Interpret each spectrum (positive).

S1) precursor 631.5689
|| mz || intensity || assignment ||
|| 631.570 || 100 || C41H75O4+ precursor ||
|| 95.086 || 51 || C7H11+ ||
|| 109.102 || 34 || C8H13+ ||
|| 97.102 || 20 || C7H13+ ||
|| 123.118 || 20 || C9H15+ ||
|| 121.102 || 9 || C9H13+ ||
|| 291.270 || 9 || C20H35O+ ||
|| 267.270 || 9 || C18H35O+ ||
|| 111.117 || 9 || C8H15+ ||
|| 135.118 || 7 || C10H15+ ||
|| 93.070 || 7 || C7H9+ ||
|| 137.133 || 6 || C10H17+ ||
|| 273.259 || 6 || C20H33+ ||
|| 107.086 || 6 || C8H11+ ||
|| 147.118 || 5 || C11H15+ ||
|| 161.133 || 5 || C12H17+ ||
|| 133.102 || 5 || C10H13+ ||
|| 139.112 || 4 || C9H15O+ ||
|| 165.165 || 4 || C12H21+ ||
|| 113.097 || 4 || C7H13O+ ||
|| 119.086 || 4 || C9H11+ ||
|| 175.149 || 4 || C13H19+ ||
|| 105.070 || 4 || C8H9+ ||
|| 149.133 || 3 || C11H17+ ||
|| 151.149 || 3 || C11H19+ ||
|| 91.055 || 3 || C7H7+ ||
|| 177.165 || 3 || C13H21+ ||
|| 191.180 || 3 || C14H23+ ||
|| 249.259 || 2 || C18H33+ ||
|| 179.180 || 2 || C13H23+ ||
|| 341.308 || 2 ||  ||
|| 97.065 || 2 || C6H9O+ ||
|| 163.149 || 2 ||  ||
|| 125.133 || 2 ||  ||
|| 99.081 || 2 ||  ||
|| 189.165 || 1 ||  ||
-> Likely formula C41H76O5 ([M+H-H2O]+, ion C41H75O4+). Likely class: Glycerolipids. Elutes at 19.4 min.

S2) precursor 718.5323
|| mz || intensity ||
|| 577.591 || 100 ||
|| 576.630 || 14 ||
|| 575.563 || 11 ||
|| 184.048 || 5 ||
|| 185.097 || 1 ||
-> Tentative composition C39H75NO8P+. What was isolated is the M+2 isotope of that ion. Elutes at 19.4 min.

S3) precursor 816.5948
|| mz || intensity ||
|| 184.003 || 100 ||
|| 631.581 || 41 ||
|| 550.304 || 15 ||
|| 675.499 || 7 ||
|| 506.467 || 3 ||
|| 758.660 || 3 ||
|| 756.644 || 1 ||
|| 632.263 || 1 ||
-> Tentative composition C48H83NO7P+. A better scan would help confirm this. Elutes at 19.4 min.

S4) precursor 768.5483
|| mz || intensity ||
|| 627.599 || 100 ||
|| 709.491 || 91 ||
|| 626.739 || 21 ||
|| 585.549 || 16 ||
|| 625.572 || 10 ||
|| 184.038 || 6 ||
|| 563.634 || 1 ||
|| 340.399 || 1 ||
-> Probably PE 38:5, C43H76NO8P, as [M+H]+. What was isolated is the M+2 isotope of that ion. Elutes at 19.5 min.

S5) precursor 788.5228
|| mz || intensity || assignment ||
|| 647.505 || 100 ||  ||
|| 164.009 || 52 || C2H8NNaO4P+ ||
|| 625.523 || 29 || C41H69O4+ ||
|| 120.967 || 28 ||  ||
|| 745.482 || 15 || C41H71NaO8P+ (C2H5N lost) ||
|| 339.292 || 10 || C21H39O3+ ||
|| 184.075 || 9 ||  ||
|| 463.225 || 5 || C23H37NaO6P+ ||
|| 665.515 || 4 ||  ||
|| 145.999 || 4 ||  ||
|| 788.525 || 4 || C43H76NNaO8P+ precursor ||
|| 441.241 || 3 ||  ||
|| 459.251 || 3 ||  ||
|| 185.078 || 2 ||  ||
|| 186.079 || 2 ||  ||
|| 203.181 || 2 ||  ||
|| 265.255 || 2 ||  ||
|| 146.983 || 1 ||  ||
|| 95.086 || 1 ||  ||
|| 121.102 || 1 ||  ||
-> Tentative composition C43H76NNaO8P+. Likely class: Glycerophospholipids. Elutes at 19.5 min.

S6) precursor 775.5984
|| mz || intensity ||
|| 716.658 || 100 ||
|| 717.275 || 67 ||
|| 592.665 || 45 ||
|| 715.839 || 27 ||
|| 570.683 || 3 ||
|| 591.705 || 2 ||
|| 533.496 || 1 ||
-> Tentative composition C42H84N2O8P+. A better scan would help confirm this. Some main peaks are unassigned, so the spectrum may be mixed. Elutes at 19.6 min.

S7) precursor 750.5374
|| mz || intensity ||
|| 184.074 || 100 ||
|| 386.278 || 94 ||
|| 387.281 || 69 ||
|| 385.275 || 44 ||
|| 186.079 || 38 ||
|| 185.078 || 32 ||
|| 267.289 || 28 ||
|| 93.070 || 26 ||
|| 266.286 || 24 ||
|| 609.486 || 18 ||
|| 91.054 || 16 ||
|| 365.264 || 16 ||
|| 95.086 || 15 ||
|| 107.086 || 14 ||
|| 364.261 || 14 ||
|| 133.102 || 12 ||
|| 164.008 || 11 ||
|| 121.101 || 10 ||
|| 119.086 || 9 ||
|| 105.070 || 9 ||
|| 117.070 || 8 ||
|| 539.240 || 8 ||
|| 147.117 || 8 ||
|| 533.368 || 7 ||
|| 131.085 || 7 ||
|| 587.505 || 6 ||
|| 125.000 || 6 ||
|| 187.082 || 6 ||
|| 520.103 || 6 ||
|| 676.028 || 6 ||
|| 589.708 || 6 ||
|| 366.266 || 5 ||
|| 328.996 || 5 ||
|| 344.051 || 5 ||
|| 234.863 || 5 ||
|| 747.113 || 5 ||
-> Fragments with one fitting formula: 147.117 C11H15+, 133.102 C10H13+, 119.086 C9H11+, 117.070 C9H9+, 107.086 C8H11+, 105.070 C8H9+, 95.086 C7H11+, 93.070 C7H9+, 91.054 C7H7+. Elutes at 19.8 min.

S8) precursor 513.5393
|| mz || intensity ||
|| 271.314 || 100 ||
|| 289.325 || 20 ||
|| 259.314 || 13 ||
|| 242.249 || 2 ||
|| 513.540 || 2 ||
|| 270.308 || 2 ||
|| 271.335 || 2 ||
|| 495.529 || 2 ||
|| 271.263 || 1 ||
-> Likely inorganic or metal-containing ion. A better scan would help confirm this. Elutes at 19.8 min.

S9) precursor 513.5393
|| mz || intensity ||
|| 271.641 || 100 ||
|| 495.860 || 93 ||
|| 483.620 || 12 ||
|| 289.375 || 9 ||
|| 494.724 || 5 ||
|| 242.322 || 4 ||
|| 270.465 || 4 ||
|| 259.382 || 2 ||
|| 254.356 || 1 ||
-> Likely inorganic or metal-containing ion. A better scan would help confirm this. Elutes at 19.8 min.

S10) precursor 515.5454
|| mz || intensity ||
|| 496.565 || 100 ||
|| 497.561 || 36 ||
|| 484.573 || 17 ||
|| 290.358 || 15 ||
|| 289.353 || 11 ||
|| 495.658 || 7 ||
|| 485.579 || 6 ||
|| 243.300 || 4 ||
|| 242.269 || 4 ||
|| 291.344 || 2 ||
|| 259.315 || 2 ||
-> Likely inorganic or metal-containing ion. Elutes at 19.9 min.

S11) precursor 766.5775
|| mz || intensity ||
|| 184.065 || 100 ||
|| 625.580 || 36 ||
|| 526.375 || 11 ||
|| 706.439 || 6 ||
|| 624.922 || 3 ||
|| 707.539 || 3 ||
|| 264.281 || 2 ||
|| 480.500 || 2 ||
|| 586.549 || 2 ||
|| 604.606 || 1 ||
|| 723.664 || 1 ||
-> Probably PC 36:3, C44H82NO8P, as [M+H-H2O]+. Elutes at 19.9 min.

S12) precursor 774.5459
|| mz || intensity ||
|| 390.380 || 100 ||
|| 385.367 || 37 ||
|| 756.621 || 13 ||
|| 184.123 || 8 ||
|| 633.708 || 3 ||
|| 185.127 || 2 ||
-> Tentative composition C45H77NO7P+. A better scan would help confirm this. Some main peaks are unassigned, so the spectrum may be mixed. Elutes at 20.0 min.

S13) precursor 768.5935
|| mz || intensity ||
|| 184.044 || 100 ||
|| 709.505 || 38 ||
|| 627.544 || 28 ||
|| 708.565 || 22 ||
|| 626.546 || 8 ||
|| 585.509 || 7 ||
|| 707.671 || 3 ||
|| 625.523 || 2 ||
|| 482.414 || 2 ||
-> Tentative composition C44H83NO7P+. Elutes at 20.1 min.

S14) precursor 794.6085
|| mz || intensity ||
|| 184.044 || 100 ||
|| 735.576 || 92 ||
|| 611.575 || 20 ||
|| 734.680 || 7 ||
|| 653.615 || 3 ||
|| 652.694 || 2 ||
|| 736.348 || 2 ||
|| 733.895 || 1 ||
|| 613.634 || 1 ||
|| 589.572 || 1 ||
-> Tentative composition C46H85NO7P+. A better scan would help confirm this. Elutes at 20.2 min.

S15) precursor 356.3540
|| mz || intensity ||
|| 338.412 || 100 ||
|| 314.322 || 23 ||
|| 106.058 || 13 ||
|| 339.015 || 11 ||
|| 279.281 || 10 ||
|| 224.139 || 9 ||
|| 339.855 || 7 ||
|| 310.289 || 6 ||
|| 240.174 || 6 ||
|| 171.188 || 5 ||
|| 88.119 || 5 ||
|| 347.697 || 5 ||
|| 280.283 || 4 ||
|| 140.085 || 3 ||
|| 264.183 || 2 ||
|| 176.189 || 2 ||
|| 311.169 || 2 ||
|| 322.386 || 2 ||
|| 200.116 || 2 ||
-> Ion formula C22H46NO2+; adduct and structure open. A better scan would help confirm this. Some main peaks are unassigned, so the spectrum may be mixed. Elutes at 20.2 min.

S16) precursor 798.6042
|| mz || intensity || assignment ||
|| 184.001 || 100 || C3H7NO6P+ ||
|| 755.503 || 31 ||  ||
|| 754.441 || 10 ||  ||
|| 657.560 || 8 || C39H78O5P+ ||
|| 739.472 || 6 ||  ||
|| 738.378 || 5 ||  ||
|| 184.956 || 4 ||  ||
|| 740.596 || 4 ||  ||
|| 591.630 || 4 ||  ||
|| 186.007 || 3 ||  ||
|| 675.577 || 3 ||  ||
|| 699.561 || 2 ||  ||
|| 700.594 || 2 ||  ||
|| 656.611 || 2 ||  ||
|| 674.677 || 1 ||  ||
-> Tentative composition C45H85NO8P+. Elutes at 20.2 min.

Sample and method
Species: Homo sapiens
Acquired on: LTQ Orbitrap Velos
Treatment: viral protein NSP6 plasmid
Material: cells
Time: 48 h
Strain: HEK293T
Study: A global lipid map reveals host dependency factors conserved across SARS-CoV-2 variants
